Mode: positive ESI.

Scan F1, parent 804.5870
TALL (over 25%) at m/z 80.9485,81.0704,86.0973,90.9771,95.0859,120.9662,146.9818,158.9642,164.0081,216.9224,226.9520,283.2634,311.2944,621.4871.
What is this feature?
Fragment formulas: 311.2944 C20H39O2+, 146.9818 C2H5NaO4P+. Tentative composition C45H84NNaO7P+. RT = 4463 s

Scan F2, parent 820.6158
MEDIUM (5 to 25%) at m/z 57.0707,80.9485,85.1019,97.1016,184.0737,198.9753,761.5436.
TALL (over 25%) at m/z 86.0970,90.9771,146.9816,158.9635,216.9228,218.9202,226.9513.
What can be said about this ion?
Tentatively the lipid PC O-38:3 (C46H88NO7P, [M+Na]+). Some main peaks are unassigned, so the spectrum may be mixed. RT = 4474 s

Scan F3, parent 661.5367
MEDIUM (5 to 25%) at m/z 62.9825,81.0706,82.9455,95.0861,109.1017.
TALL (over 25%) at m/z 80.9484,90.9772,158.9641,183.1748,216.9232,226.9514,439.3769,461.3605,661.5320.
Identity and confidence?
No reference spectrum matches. No confident formula. Low-mass fragments fit 109.1017 C8H13+, 95.0861 C7H11+, 81.0706 C6H9+. RT = 4475 s

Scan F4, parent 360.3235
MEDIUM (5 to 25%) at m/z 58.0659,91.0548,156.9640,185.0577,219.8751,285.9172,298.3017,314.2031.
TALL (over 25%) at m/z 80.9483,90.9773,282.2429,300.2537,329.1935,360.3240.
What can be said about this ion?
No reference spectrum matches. No confident formula. Low-mass fragments fit 91.0548 C7H7+. RT = 4481 s

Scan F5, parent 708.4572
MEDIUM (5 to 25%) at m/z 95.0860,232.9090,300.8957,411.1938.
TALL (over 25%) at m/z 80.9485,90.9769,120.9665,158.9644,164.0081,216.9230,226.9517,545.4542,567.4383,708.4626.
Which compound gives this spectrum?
Assigned ions: 545.4542 C33H62NaO4+, 411.1938 C21H32O6P+, 164.0081 C2H8NNaO4P+, 95.0860 C7H11+. Likely formula C37H68NO8P ([M+Na]+, ion C37H68NNaO8P+). RT = 4483 s

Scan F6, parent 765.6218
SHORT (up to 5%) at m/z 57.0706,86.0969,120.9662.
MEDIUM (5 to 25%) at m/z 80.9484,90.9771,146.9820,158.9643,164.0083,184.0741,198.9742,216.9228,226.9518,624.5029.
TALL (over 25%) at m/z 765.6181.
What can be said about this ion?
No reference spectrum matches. No confident formula. Low-mass fragments fit 86.0969 C5H12N+, 57.0706 C4H9+. RT = 4484 s

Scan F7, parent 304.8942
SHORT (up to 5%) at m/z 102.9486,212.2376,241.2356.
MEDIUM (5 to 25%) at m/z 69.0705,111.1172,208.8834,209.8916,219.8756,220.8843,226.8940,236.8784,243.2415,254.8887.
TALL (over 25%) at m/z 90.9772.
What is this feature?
Reads as inorganic or metal-containing ion. RT = 4485 s

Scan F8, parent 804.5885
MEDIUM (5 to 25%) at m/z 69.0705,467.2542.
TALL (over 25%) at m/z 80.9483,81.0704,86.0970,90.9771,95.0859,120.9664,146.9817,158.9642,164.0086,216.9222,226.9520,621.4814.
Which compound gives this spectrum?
Main product ions: 164.0086 C2H8NNaO4P+, 146.9817 C2H5NaO4P+, 86.0970 C5H12N+, 81.0704 C6H9+. Tentative composition C45H84NNaO7P+. RT = 4485 s

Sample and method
Organism or sample type: Bathymodiolus childressi
MS platform: Q Exactive
Preparation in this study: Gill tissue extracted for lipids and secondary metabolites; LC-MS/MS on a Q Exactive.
This injection: material: gill tissue
Project: Bathymodiolus comp
